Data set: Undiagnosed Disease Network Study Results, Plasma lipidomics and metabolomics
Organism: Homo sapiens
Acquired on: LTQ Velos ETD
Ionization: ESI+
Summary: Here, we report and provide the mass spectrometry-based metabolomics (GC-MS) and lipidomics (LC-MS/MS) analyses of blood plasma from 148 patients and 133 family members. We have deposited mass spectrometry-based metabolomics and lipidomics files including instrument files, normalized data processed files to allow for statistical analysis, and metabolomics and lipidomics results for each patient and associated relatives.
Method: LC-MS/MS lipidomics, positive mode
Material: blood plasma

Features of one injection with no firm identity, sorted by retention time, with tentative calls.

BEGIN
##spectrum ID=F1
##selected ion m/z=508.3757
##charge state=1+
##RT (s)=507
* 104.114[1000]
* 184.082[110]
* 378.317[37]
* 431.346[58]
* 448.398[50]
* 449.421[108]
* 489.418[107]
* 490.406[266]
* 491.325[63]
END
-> Best ion formula, uncertain: C26H55NO6P+.

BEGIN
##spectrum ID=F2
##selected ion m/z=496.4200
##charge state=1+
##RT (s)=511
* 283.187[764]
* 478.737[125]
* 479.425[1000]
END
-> Composition C26H58NO7+; not identified further. A better scan would help confirm this. Much of the strong signal is not assigned to this ion.

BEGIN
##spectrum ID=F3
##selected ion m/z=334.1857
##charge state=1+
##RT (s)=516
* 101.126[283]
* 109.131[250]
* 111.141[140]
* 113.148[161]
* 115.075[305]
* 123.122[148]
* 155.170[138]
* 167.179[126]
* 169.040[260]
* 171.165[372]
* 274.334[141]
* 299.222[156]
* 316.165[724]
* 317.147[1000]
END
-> Composition C15H28NO7+; not identified further. A better scan would help confirm this.

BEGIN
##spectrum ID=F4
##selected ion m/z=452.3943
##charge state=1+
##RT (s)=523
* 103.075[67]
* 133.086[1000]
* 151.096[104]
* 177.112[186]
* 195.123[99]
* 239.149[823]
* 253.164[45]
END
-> [M+NH4]+ of C24H50O6; a weak lead is CCCCCCCCCCCCCCOCCOCCOCCOCCOCCO or something close to it. Class: Organooxygen compounds.
Annotated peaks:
  103.075 = C5H11O2+
  151.096 = C6H15O4+
  195.123 = C8H19O5+
  239.149 = C10H23O6+
  253.164 = C11H25O6+
Structure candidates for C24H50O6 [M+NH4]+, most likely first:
  CCCCCCCCCCCCCCOCCOCCOCCOCCOCCO, p=0.56
  none of these, p=0.44

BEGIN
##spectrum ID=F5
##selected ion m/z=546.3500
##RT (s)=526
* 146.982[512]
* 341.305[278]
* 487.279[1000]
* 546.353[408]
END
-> Probably LPC 18:0, C26H54NO7P, as [M+Na]+.
Annotated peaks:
  146.982 = C2H5NaO4P+
  341.305 = C21H41O3+
  487.279 = C23H45NaO7P+ (C3H9N lost)
  546.353 = C26H54NNaO7P+ precursor

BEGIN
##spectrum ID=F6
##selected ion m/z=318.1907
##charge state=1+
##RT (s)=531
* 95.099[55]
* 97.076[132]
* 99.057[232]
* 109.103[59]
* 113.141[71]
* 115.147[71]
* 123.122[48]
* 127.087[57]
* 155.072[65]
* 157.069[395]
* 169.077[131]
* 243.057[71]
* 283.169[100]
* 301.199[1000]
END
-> Composition C15H28NO6+; not identified further. A better scan would help confirm this. Much of the strong signal is not assigned to this ion.

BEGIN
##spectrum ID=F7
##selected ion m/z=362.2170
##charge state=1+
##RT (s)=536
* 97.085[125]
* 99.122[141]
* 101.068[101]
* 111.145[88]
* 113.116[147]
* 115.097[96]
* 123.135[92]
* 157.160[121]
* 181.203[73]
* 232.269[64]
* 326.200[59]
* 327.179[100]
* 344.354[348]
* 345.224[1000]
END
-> Composition C17H32NO7+; not identified further. A better scan would help confirm this.

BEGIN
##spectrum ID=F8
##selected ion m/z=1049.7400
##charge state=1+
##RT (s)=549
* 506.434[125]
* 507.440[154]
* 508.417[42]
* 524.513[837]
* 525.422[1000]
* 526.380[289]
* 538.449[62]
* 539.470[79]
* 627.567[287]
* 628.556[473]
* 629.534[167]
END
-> Best ion formula, uncertain: C52H109N2O14P2+. What was isolated is the M+2 isotope of that ion.

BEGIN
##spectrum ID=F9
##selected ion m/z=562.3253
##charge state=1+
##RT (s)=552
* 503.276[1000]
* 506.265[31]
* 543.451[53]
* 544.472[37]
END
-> Tentatively the lipid LPC 18:0 (C26H54NO7P, [M+K]+). A better scan would help confirm this.

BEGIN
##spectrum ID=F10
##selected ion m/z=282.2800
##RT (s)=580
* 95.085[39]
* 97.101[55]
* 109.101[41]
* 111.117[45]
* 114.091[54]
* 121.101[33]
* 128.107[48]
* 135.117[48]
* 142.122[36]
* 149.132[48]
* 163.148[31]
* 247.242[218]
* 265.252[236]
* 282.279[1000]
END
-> Tentatively the lipid FA 18:1 amide (C18H35NO, [M+H]+).
Annotated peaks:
  95.085 = C7H11+
  97.101 = C7H13+
  109.101 = C8H13+
  111.117 = C8H15+
  114.091 = C6H12NO+
  121.101 = C9H13+
  128.107 = C7H14NO+
  135.117 = C10H15+
  142.122 = C8H16NO+
  149.132 = C11H17+
  247.242 = C18H31+ (H2O + NH3 lost)
  265.252 = C18H33O+ (NH3 lost)
  282.279 = C18H36NO+ precursor

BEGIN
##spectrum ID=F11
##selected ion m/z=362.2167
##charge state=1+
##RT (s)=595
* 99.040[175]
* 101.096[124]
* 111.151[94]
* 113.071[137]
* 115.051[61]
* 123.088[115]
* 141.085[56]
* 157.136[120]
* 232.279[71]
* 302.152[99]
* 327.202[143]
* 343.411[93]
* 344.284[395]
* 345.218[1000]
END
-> Composition C17H32NO7+; not identified further. A better scan would help confirm this.

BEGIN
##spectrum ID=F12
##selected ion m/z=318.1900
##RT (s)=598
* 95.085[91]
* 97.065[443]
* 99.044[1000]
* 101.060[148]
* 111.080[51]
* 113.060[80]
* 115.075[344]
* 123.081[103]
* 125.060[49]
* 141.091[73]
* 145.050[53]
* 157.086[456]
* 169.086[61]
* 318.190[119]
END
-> Ion C15H28NO6+, likely [M+NH4]+ of C15H24O6; structure open.
Annotated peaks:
  95.085 = C7H11+
  97.065 = C6H9O+
  99.044 = C5H7O2+
  101.060 = C5H9O2+
  111.080 = C7H11O+
  113.060 = C6H9O2+
  115.075 = C6H11O2+
  123.081 = C8H11O+
  125.060 = C7H9O2+
  141.091 = C8H13O2+
  145.050 = C6H9O4+
  157.086 = C8H13O3+
  169.086 = C9H13O3+
  318.190 = C15H28NO6+ precursor
Structure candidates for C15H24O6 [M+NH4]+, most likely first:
  CC=COC1C(C2COC(C)(C)O2)OC2OC(C)(C)OC21, p=0.11
  none of these, p=0.89

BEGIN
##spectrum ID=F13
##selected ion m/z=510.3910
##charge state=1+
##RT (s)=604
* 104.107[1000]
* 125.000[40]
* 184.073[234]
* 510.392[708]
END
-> Probably LPC O-18:0, C26H56NO6P, as [M+H]+.
Annotated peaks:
  104.107 = C5H14NO+
  125.000 = C2H6O4P+
  184.073 = C5H15NO4P+
  510.392 = C26H57NO6P+ precursor

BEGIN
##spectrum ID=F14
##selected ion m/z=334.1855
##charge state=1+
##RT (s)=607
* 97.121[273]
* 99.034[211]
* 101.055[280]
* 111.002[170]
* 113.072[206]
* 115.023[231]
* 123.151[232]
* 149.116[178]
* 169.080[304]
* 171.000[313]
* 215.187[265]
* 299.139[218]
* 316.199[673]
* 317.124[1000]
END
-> No confident match or formula.

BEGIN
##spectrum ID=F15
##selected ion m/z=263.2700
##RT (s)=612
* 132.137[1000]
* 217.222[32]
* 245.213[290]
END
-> Best ion formula, uncertain: C14H35N2O2+. A better scan would help confirm this.
Annotated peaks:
  132.137 = C7H18NO+

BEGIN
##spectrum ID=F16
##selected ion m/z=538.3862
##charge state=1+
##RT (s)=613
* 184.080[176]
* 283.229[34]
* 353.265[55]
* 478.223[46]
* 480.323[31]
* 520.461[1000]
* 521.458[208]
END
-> Composition C27H57NO7P+; not identified further. A better scan would help confirm this. Much of the strong signal is not assigned to this ion.

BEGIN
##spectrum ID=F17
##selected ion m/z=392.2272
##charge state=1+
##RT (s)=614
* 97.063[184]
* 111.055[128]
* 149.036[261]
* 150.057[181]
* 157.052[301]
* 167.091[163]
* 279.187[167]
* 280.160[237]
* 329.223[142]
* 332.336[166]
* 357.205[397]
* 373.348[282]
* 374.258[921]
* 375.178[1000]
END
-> Best ion formula, uncertain: C18H34NO8+. A better scan would help confirm this.

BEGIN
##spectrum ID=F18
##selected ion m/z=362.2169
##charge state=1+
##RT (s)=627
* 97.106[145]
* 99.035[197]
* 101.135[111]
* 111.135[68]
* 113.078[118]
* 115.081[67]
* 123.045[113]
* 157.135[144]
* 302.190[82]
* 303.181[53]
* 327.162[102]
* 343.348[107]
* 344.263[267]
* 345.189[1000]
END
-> Composition C17H32NO7+; not identified further. A better scan would help confirm this.

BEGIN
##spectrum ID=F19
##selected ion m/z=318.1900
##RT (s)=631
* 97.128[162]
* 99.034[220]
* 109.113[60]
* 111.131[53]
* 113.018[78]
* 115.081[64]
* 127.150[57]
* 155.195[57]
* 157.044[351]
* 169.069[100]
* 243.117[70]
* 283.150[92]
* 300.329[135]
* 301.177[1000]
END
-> Composition C15H28NO6+; not identified further. A better scan would help confirm this. Much of the strong signal is not assigned to this ion.

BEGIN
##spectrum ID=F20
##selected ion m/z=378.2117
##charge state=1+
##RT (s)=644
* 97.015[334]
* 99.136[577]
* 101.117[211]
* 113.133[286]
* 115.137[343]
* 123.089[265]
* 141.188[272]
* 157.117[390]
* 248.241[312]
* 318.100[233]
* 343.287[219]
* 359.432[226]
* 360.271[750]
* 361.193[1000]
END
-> By mass alone: 113.133 C8H17+.

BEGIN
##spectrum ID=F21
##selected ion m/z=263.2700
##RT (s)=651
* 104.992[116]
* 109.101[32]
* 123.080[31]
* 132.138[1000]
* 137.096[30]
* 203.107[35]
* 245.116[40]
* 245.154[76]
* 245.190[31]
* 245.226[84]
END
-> Best ion formula, uncertain: C14H35N2O2+.
Annotated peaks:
  132.138 = C7H18NO+

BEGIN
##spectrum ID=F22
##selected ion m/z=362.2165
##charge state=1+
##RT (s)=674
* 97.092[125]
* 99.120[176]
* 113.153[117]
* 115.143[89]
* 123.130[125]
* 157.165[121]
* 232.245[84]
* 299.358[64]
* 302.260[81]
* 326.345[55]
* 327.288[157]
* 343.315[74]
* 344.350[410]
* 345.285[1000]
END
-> Composition C17H32NO7+; not identified further. A better scan would help confirm this.

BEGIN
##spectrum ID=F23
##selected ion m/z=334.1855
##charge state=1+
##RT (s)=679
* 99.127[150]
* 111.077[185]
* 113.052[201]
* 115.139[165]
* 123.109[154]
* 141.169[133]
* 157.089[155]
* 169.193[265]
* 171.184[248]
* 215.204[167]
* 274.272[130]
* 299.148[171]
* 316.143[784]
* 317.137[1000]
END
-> Composition C15H28NO7+; not identified further. A better scan would help confirm this.

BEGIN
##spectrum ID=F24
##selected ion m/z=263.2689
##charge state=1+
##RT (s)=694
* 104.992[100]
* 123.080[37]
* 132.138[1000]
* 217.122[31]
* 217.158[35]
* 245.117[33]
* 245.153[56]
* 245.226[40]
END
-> Best ion formula, uncertain: C14H35N2O2+.
Annotated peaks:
  132.138 = C7H18NO+

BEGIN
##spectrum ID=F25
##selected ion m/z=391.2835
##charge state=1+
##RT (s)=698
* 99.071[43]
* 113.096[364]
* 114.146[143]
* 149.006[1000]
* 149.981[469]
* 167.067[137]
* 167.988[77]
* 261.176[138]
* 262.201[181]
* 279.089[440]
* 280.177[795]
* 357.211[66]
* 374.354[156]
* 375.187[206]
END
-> Best ion formula, uncertain: C24H39O4+. Much of the strong signal is not assigned to this ion.

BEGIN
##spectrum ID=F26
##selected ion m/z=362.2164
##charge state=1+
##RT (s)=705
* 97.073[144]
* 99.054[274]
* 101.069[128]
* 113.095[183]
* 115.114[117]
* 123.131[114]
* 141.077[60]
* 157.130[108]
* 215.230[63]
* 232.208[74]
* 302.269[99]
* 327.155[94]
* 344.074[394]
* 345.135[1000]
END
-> Composition C17H32NO7+; not identified further. A better scan would help confirm this.

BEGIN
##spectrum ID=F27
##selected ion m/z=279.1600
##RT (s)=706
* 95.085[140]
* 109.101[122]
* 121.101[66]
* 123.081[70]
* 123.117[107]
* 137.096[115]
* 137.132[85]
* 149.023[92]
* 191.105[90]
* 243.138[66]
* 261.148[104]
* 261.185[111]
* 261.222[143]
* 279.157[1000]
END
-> By mass alone: 137.132 C10H17+, 137.096 C9H13O+, 123.117 C9H15+, 123.081 C8H11O+, 121.101 C9H13+, 109.101 C8H13+, 95.085 C7H11+.

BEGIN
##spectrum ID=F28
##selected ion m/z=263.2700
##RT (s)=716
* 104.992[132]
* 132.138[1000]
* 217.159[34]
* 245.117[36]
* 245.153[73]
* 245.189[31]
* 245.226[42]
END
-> Best ion formula, uncertain: C14H35N2O2+.
Annotated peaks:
  132.138 = C7H18NO+

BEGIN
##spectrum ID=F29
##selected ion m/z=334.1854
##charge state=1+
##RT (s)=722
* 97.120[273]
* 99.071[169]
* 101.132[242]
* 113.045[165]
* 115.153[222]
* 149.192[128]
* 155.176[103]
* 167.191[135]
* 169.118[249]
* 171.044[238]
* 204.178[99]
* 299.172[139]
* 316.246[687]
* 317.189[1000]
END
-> By mass alone: 101.132 C7H17+.
